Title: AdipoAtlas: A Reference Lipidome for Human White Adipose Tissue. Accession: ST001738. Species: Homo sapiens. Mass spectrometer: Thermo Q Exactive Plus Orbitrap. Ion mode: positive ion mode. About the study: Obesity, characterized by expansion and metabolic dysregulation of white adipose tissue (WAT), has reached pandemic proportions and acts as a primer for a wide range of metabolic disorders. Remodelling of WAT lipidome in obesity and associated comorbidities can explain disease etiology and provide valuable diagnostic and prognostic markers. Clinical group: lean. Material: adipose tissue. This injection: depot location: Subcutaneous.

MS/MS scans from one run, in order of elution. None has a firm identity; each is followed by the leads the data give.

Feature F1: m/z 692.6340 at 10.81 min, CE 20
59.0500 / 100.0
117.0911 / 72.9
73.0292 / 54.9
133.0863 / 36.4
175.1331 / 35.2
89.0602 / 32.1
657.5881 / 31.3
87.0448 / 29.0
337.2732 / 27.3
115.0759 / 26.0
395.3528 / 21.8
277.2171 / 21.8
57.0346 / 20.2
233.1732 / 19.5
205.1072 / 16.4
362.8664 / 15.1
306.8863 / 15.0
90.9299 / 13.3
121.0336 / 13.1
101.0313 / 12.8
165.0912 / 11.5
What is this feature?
Ion formula probably C47H82NO2+. Confidence 0.56.
Fragment ions: m/z 277.2171 C18H29O2+; m/z 165.0912 C10H13O2+; m/z 117.0911 C6H13O2+; m/z 115.0759 C6H11O2+; m/z 87.0448 C4H7O2+; m/z 73.0292 C3H5O2+; m/z 59.0500 C3H7O+; m/z 57.0346 C3H5O+

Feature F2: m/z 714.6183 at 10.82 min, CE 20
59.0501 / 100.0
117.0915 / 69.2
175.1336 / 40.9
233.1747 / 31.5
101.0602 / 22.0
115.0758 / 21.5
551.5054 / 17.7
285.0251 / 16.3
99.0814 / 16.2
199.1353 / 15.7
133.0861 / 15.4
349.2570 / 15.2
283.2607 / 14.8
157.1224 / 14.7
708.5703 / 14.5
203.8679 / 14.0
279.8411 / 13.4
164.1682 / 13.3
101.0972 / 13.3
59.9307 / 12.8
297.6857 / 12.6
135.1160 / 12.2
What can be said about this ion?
Ion formula probably C47H81NNaO2+. This ion alone may not settle the call. Confidence 0.65.
Fragment ions: m/z 283.2607 C18H35O2+; m/z 135.1160 C10H15+; m/z 117.0915 C6H13O2+; m/z 115.0758 C6H11O2+; m/z 101.0972 C6H13O+; m/z 101.0602 C5H9O2+; m/z 99.0814 C6H11O+; m/z 59.0501 C3H7O+

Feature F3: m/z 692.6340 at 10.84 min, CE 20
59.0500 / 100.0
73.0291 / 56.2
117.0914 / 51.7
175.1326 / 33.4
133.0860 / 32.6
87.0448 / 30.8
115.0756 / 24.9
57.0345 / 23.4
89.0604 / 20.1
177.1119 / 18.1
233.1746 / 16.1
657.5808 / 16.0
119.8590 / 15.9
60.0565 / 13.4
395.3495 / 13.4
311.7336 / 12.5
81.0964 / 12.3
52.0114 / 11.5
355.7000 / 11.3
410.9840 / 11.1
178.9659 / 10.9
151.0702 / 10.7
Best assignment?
Ion formula probably C47H82NO2+. Confidence 0.56.
Possible structures for C47H78O2 [M+NH4]+ (probability): CCCCCC=CCC=CCC=CCCCCC(=O)OC1CCC2(C)C(=CCC3C2CCC2(C)C(C(C)CCC(CC)C(C)C)CCC32)C1, p=6%; CCCCCC=CCC=CCC=CCC=CCCCC(=O)OC1CCC2(C)C(CCC3C2CCC2(C)C(C(C)CCCC(C)C)CCC32)C1, p=5%; not listed, p=89%
Fragment ions: m/z 117.0914 C6H13O2+; m/z 115.0756 C6H11O2+; m/z 87.0448 C4H7O2+; m/z 73.0291 C3H5O2+; m/z 59.0500 C3H7O+; m/z 57.0345 C3H5O+

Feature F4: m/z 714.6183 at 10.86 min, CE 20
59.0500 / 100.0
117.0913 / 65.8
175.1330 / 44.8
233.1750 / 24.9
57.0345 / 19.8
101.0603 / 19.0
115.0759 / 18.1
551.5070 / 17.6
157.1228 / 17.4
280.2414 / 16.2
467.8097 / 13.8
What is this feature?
Ion formula probably C47H81NNaO2+. This ion alone may not settle the call. Confidence 0.60.
Fragment ions: m/z 117.0913 C6H13O2+; m/z 115.0759 C6H11O2+; m/z 101.0603 C5H9O2+; m/z 59.0500 C3H7O+; m/z 57.0345 C3H5O+

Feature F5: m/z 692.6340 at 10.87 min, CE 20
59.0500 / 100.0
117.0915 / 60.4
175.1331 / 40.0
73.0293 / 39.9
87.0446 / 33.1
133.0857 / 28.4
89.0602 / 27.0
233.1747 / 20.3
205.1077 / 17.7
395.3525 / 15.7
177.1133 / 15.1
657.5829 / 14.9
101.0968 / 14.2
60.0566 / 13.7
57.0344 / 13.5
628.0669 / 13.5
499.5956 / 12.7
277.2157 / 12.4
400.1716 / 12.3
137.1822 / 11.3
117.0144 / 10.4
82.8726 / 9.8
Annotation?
Ion formula probably C47H82NO2+. Confidence 0.56.
Possible structures for C47H78O2 [M+NH4]+ (probability): CCCCCC=CCC=CCC=CCCCCC(=O)OC1CCC2(C)C(=CCC3C2CCC2(C)C(C(C)CCC(CC)C(C)C)CCC32)C1, p=6%; CCCCCC=CCC=CCC=CCC=CCCCC(=O)OC1CCC2(C)C(CCC3C2CCC2(C)C(C(C)CCCC(C)C)CCC32)C1, p=5%; not listed, p=89%
Fragment ions: m/z 277.2157 C18H29O2+; m/z 117.0915 C6H13O2+; m/z 101.0968 C6H13O+; m/z 87.0446 C4H7O2+; m/z 73.0293 C3H5O2+; m/z 59.0500 C3H7O+; m/z 57.0344 C3H5O+

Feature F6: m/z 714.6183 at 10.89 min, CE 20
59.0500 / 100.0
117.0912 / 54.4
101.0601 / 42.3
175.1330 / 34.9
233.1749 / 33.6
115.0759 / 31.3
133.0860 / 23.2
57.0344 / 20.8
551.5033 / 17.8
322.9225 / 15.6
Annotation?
Ion formula probably C47H81NNaO2+. This ion alone may not settle the call. Confidence 0.58.
Fragment ions: m/z 117.0912 C6H13O2+; m/z 115.0759 C6H11O2+; m/z 101.0601 C5H9O2+; m/z 59.0500 C3H7O+; m/z 57.0344 C3H5O+

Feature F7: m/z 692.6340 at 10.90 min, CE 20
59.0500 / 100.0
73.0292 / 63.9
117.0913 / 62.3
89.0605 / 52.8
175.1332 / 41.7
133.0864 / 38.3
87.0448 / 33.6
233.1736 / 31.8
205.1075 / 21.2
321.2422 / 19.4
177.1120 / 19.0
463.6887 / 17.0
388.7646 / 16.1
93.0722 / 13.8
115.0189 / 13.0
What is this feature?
Ion formula probably C47H82NO2+. Confidence 0.56.
Possible structures for C47H78O2 [M+NH4]+ (probability): CCCCCC=CCC=CCC=CCCCCC(=O)OC1CCC2(C)C(=CCC3C2CCC2(C)C(C(C)CCC(CC)C(C)C)CCC32)C1, p=6%; CCCCCC=CCC=CCC=CCC=CCCCC(=O)OC1CCC2(C)C(CCC3C2CCC2(C)C(C(C)CCCC(C)C)CCC32)C1, p=5%; not listed, p=89%
Fragment ions: m/z 117.0913 C6H13O2+; m/z 87.0448 C4H7O2+; m/z 73.0292 C3H5O2+; m/z 59.0500 C3H7O+

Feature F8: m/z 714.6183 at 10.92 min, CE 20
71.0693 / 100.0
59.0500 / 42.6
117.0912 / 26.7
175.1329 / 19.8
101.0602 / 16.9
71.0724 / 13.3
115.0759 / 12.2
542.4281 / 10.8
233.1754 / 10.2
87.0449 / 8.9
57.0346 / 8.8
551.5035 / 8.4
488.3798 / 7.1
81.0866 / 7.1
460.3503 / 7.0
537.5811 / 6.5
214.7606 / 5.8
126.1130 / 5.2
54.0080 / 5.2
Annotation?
Ion formula probably C47H81NNaO2+. This ion alone may not settle the call. Confidence 0.60.
Fragment ions: m/z 542.4281 C36H57NNaO+ (loss of C11H24O); m/z 117.0912 C6H13O2+; m/z 115.0759 C6H11O2+; m/z 101.0602 C5H9O2+; m/z 87.0449 C4H7O2+; m/z 59.0500 C3H7O+; m/z 57.0346 C3H5O+

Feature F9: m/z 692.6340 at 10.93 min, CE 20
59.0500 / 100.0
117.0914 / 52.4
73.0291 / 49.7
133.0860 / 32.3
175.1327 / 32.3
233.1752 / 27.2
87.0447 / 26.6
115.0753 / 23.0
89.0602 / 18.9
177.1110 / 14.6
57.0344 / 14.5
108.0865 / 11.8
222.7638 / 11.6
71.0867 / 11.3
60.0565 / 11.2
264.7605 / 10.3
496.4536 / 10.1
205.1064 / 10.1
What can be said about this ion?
Ion formula probably C47H82NO2+. Confidence 0.56.
Fragment ions: m/z 496.4536 C34H58NO+ (loss of C13H24O); m/z 117.0914 C6H13O2+; m/z 115.0753 C6H11O2+; m/z 87.0447 C4H7O2+; m/z 73.0291 C3H5O2+; m/z 71.0867 C5H11+; m/z 59.0500 C3H7O+; m/z 57.0344 C3H5O+

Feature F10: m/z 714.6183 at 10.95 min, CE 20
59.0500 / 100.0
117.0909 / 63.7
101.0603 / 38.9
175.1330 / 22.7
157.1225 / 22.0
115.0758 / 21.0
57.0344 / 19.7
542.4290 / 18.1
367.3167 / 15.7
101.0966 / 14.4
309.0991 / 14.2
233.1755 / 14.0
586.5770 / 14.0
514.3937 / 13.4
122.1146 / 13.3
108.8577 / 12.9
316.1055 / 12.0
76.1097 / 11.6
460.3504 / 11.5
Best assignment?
Ion formula probably C47H81NNaO2+. This ion alone may not settle the call. Confidence 0.56.
Fragment ions: m/z 542.4290 C36H57NNaO+ (loss of C11H24O); m/z 460.3504 C30H47NNaO+; m/z 117.0909 C6H13O2+; m/z 115.0758 C6H11O2+; m/z 101.0966 C6H13O+; m/z 101.0603 C5H9O2+; m/z 59.0500 C3H7O+; m/z 57.0344 C3H5O+

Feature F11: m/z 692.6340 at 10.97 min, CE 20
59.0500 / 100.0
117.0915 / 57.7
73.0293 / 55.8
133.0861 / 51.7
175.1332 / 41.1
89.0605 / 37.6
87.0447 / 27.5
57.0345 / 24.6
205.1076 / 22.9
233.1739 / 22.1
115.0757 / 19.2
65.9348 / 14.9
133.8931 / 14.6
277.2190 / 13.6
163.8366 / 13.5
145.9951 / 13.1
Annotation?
Ion formula probably C47H82NO2+. Confidence 0.56.
Possible structures for C47H78O2 [M+NH4]+ (probability): CCCCCC=CCC=CCC=CCCCCC(=O)OC1CCC2(C)C(=CCC3C2CCC2(C)C(C(C)CCC(CC)C(C)C)CCC32)C1, p=6%; CCCCCC=CCC=CCC=CCC=CCCCC(=O)OC1CCC2(C)C(CCC3C2CCC2(C)C(C(C)CCCC(C)C)CCC32)C1, p=5%; not listed, p=89%
Fragment ions: m/z 277.2190 C18H29O2+; m/z 117.0915 C6H13O2+; m/z 115.0757 C6H11O2+; m/z 87.0447 C4H7O2+; m/z 73.0293 C3H5O2+; m/z 59.0500 C3H7O+; m/z 57.0345 C3H5O+

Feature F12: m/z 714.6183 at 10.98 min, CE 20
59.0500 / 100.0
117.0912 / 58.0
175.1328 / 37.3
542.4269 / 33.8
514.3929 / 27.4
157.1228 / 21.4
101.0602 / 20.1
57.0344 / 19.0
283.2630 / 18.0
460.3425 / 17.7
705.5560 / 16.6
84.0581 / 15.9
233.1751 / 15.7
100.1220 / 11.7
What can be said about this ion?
Ion formula probably C47H81NNaO2+. This ion alone may not settle the call. Confidence 0.64.
Fragment ions: m/z 283.2630 C18H35O2+; m/z 117.0912 C6H13O2+; m/z 101.0602 C5H9O2+; m/z 59.0500 C3H7O+; m/z 57.0344 C3H5O+

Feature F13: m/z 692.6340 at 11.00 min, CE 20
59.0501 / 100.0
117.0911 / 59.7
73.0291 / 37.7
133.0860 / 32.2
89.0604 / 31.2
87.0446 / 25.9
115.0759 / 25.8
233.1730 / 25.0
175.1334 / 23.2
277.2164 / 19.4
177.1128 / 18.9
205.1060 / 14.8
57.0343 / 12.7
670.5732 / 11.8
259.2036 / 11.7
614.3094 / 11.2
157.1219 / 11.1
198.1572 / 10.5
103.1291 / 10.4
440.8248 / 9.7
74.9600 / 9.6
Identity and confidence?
Ion formula probably C47H82NO2+. Confidence 0.56.
Possible structures for C47H78O2 [M+NH4]+ (probability): CCCCCC=CCC=CCC=CCCCCC(=O)OC1CCC2(C)C(=CCC3C2CCC2(C)C(C(C)CCC(CC)C(C)C)CCC32)C1, p=6%; CCCCCC=CCC=CCC=CCC=CCCCC(=O)OC1CCC2(C)C(CCC3C2CCC2(C)C(C(C)CCCC(C)C)CCC32)C1, p=5%; not listed, p=89%
Fragment ions: m/z 277.2164 C18H29O2+; m/z 259.2036 C18H27O+; m/z 117.0911 C6H13O2+; m/z 115.0759 C6H11O2+; m/z 87.0446 C4H7O2+; m/z 73.0291 C3H5O2+; m/z 59.0501 C3H7O+; m/z 57.0343 C3H5O+

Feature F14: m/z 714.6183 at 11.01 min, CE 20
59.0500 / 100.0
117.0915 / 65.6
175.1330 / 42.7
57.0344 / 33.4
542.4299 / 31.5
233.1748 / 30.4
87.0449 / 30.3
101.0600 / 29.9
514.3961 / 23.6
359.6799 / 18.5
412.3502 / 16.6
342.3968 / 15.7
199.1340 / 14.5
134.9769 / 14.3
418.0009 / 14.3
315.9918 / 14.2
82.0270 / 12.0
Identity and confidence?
Ion formula probably C47H81NNaO2+. This ion alone may not settle the call. Confidence 0.64.
Fragment ions: m/z 542.4299 C36H57NNaO+ (loss of C11H24O); m/z 117.0915 C6H13O2+; m/z 101.0600 C5H9O2+; m/z 87.0449 C4H7O2+; m/z 82.0270 C2H5NNaO+; m/z 59.0500 C3H7O+; m/z 57.0344 C3H5O+

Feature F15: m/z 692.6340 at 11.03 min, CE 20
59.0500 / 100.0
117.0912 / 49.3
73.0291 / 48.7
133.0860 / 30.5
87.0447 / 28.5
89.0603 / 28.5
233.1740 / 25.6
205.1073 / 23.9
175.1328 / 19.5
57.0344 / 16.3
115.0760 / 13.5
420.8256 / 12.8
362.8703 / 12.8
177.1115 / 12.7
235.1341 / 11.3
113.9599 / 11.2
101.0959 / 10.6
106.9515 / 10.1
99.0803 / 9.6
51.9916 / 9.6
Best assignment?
Ion formula probably C47H82NO2+. Confidence 0.56.
Possible structures for C47H78O2 [M+NH4]+ (probability): CCCCCC=CCC=CCC=CCCCCC(=O)OC1CCC2(C)C(=CCC3C2CCC2(C)C(C(C)CCC(CC)C(C)C)CCC32)C1, p=6%; CCCCCC=CCC=CCC=CCC=CCCCC(=O)OC1CCC2(C)C(CCC3C2CCC2(C)C(C(C)CCCC(C)C)CCC32)C1, p=5%; not listed, p=89%
Fragment ions: m/z 117.0912 C6H13O2+; m/z 115.0760 C6H11O2+; m/z 101.0959 C6H13O+; m/z 99.0803 C6H11O+; m/z 87.0447 C4H7O2+; m/z 73.0291 C3H5O2+; m/z 59.0500 C3H7O+; m/z 57.0344 C3H5O+

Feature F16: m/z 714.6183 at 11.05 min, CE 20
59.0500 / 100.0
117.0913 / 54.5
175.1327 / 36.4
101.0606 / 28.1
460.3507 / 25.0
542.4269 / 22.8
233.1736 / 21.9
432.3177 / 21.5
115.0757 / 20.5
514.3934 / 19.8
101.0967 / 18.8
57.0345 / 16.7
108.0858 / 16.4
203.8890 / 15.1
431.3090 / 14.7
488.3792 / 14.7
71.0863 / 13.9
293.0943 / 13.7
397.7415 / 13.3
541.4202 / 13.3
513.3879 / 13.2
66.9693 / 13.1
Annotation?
Ion formula probably C47H81NNaO2+. This ion alone may not settle the call. Confidence 0.59.
Fragment ions: m/z 460.3507 C30H47NNaO+; m/z 117.0913 C6H13O2+; m/z 115.0757 C6H11O2+; m/z 101.0967 C6H13O+; m/z 101.0606 C5H9O2+; m/z 71.0863 C5H11+; m/z 59.0500 C3H7O+; m/z 57.0345 C3H5O+

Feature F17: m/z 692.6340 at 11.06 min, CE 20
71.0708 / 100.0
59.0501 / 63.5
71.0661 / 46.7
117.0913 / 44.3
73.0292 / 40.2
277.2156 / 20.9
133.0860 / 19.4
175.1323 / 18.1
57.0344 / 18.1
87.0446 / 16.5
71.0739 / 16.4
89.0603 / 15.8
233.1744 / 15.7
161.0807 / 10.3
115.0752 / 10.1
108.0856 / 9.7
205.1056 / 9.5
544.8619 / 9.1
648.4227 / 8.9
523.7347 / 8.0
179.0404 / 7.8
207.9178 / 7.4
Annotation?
Ion formula probably C47H82NO2+. This scan alone may not settle the call. Confidence 0.69.
Fragment ions: m/z 277.2156 C18H29O2+; m/z 117.0913 C6H13O2+; m/z 115.0752 C6H11O2+; m/z 87.0446 C4H7O2+; m/z 73.0292 C3H5O2+; m/z 59.0501 C3H7O+; m/z 57.0344 C3H5O+

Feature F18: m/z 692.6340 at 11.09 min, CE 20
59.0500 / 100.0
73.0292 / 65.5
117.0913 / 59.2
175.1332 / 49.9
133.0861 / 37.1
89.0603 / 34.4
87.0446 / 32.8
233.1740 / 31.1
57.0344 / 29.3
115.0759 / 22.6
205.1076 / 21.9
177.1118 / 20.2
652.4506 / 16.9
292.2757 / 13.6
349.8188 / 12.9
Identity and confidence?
Ion formula probably C47H82NO2+. Confidence 0.56.
Possible structures for C47H78O2 [M+NH4]+ (probability): CCCCCC=CCC=CCC=CCCCCC(=O)OC1CCC2(C)C(=CCC3C2CCC2(C)C(C(C)CCC(CC)C(C)C)CCC32)C1, p=6%; CCCCCC=CCC=CCC=CCC=CCCCC(=O)OC1CCC2(C)C(CCC3C2CCC2(C)C(C(C)CCCC(C)C)CCC32)C1, p=5%; not listed, p=89%
Fragment ions: m/z 117.0913 C6H13O2+; m/z 115.0759 C6H11O2+; m/z 87.0446 C4H7O2+; m/z 73.0292 C3H5O2+; m/z 59.0500 C3H7O+; m/z 57.0344 C3H5O+

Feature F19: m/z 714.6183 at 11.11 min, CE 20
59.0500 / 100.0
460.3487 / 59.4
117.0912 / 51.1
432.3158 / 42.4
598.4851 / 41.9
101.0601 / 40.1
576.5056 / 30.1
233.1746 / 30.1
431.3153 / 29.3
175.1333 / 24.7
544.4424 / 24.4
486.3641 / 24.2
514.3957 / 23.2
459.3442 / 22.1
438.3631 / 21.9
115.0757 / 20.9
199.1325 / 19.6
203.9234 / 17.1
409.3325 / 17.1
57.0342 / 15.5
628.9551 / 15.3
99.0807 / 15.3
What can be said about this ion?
Ion formula probably C47H81NNaO2+. This ion alone may not settle the call. Confidence 0.58.
Fragment ions: m/z 117.0912 C6H13O2+; m/z 115.0757 C6H11O2+; m/z 101.0601 C5H9O2+; m/z 99.0807 C6H11O+; m/z 59.0500 C3H7O+; m/z 57.0342 C3H5O+

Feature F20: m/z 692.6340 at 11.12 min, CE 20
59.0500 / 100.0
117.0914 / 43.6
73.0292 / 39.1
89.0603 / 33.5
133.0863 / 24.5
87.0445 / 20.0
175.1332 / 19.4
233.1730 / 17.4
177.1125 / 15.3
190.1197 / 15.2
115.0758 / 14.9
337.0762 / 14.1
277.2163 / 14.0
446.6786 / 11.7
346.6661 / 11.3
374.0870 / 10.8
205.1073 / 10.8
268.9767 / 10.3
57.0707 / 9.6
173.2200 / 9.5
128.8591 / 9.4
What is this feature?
Ion formula probably C47H82NO2+. Confidence 0.56.
Possible structures for C47H78O2 [M+NH4]+ (probability): CCCCCC=CCC=CCC=CCCCCC(=O)OC1CCC2(C)C(=CCC3C2CCC2(C)C(C(C)CCC(CC)C(C)C)CCC32)C1, p=6%; CCCCCC=CCC=CCC=CCC=CCCCC(=O)OC1CCC2(C)C(CCC3C2CCC2(C)C(C(C)CCCC(C)C)CCC32)C1, p=5%; not listed, p=89%
Fragment ions: m/z 277.2163 C18H29O2+; m/z 117.0914 C6H13O2+; m/z 115.0758 C6H11O2+; m/z 87.0445 C4H7O2+; m/z 73.0292 C3H5O2+; m/z 59.0500 C3H7O+; m/z 57.0707 C4H9+

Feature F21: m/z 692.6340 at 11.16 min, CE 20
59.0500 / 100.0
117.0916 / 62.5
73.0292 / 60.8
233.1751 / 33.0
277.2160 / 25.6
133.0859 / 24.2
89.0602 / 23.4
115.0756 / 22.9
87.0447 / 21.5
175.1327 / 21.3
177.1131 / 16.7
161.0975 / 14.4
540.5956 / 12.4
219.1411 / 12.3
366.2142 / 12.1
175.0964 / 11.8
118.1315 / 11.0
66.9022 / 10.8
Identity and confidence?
Ion formula probably C47H82NO2+. Confidence 0.56.
Possible structures for C47H78O2 [M+NH4]+ (probability): CCCCCC=CCC=CCC=CCCCCC(=O)OC1CCC2(C)C(=CCC3C2CCC2(C)C(C(C)CCC(CC)C(C)C)CCC32)C1, p=6%; CCCCCC=CCC=CCC=CCC=CCCCC(=O)OC1CCC2(C)C(CCC3C2CCC2(C)C(C(C)CCCC(C)C)CCC32)C1, p=5%; not listed, p=89%
Fragment ions: m/z 277.2160 C18H29O2+; m/z 161.0975 C11H13O+; m/z 117.0916 C6H13O2+; m/z 115.0756 C6H11O2+; m/z 87.0447 C4H7O2+; m/z 73.0292 C3H5O2+; m/z 59.0500 C3H7O+

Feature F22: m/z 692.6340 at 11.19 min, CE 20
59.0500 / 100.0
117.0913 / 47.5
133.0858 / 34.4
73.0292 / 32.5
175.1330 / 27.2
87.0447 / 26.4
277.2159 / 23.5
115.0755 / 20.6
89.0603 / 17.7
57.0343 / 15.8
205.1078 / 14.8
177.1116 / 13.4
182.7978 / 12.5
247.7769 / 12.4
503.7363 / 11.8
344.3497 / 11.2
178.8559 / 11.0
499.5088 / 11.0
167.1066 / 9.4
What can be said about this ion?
Ion formula probably C47H82NO2+. Confidence 0.56.
Possible structures for C47H78O2 [M+NH4]+ (probability): CCCCCC=CCC=CCC=CCCCCC(=O)OC1CCC2(C)C(=CCC3C2CCC2(C)C(C(C)CCC(CC)C(C)C)CCC32)C1, p=6%; CCCCCC=CCC=CCC=CCC=CCCCC(=O)OC1CCC2(C)C(CCC3C2CCC2(C)C(C(C)CCCC(C)C)CCC32)C1, p=5%; not listed, p=89%
Fragment ions: m/z 344.3497 C21H46NO2+; m/z 277.2159 C18H29O2+; m/z 167.1066 C10H15O2+; m/z 117.0913 C6H13O2+; m/z 115.0755 C6H11O2+; m/z 87.0447 C4H7O2+; m/z 73.0292 C3H5O2+; m/z 59.0500 C3H7O+; m/z 57.0343 C3H5O+
